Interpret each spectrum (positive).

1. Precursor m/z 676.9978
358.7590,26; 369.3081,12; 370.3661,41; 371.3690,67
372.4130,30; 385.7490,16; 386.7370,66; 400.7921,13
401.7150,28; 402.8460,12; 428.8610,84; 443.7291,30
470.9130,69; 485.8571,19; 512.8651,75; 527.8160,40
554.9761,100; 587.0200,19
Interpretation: Reads as inorganic or metal-containing ion. RT 2623 s.

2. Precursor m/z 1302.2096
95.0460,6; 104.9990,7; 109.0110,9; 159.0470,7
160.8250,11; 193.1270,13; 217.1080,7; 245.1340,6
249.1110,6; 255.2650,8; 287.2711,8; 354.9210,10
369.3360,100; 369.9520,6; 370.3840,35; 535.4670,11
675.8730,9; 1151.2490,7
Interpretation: Likely the lipid CE 18:1 (C45H78O2, [2M+H]+). Another ion of the same compound would help confirm this. RT 2624 s.
Annotated peaks: 249.1110: C14H17O4+; 369.3360: C23H45O3+

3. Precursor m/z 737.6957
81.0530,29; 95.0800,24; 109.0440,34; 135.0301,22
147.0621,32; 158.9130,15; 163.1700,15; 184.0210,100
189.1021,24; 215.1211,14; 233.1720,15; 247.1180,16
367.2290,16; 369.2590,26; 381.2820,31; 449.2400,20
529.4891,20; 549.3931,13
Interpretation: No confident match or formula. RT 2624 s.

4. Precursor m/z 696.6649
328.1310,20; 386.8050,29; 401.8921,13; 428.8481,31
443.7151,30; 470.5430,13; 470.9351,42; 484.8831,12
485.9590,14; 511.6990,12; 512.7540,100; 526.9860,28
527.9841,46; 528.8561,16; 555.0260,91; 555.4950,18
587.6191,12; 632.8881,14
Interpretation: Best ion formula, uncertain: C47H86NO2+. Much of the strong signal is not assigned to this ion. RT 2625 s.

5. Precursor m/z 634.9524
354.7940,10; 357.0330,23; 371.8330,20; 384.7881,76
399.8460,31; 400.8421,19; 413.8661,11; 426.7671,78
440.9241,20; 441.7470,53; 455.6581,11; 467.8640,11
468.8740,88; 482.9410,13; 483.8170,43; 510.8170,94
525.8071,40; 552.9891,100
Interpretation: Reads as inorganic or metal-containing ion. RT 2626 s.

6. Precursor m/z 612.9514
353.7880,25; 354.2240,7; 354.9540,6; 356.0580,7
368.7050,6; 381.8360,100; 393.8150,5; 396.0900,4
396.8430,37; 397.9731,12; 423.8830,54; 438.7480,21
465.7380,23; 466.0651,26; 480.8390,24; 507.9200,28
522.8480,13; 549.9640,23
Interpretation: Reads as inorganic or metal-containing ion. RT 2627 s.

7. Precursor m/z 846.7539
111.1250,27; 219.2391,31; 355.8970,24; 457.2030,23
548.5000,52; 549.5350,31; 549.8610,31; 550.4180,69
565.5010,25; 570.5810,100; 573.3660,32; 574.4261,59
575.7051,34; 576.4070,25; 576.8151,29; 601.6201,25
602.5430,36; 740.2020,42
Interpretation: Best ion formula, uncertain: C53H100NO6+. Much of the strong signal is not assigned to this ion. RT 2627 s.

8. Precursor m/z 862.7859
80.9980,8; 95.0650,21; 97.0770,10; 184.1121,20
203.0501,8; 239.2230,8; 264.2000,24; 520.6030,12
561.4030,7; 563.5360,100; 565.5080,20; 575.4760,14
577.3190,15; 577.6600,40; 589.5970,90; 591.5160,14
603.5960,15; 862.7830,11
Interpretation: Best ion formula, uncertain: C54H104NO6+. RT 2629 s.

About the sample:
Organism or sample type: Homo sapiens
Mass spectrometer: Orbitrap Eclipse
Preparation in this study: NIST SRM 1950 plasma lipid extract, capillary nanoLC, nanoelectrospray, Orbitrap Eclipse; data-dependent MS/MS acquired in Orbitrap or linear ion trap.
Method: MS/MS in quadrupole linear ion trap
Material: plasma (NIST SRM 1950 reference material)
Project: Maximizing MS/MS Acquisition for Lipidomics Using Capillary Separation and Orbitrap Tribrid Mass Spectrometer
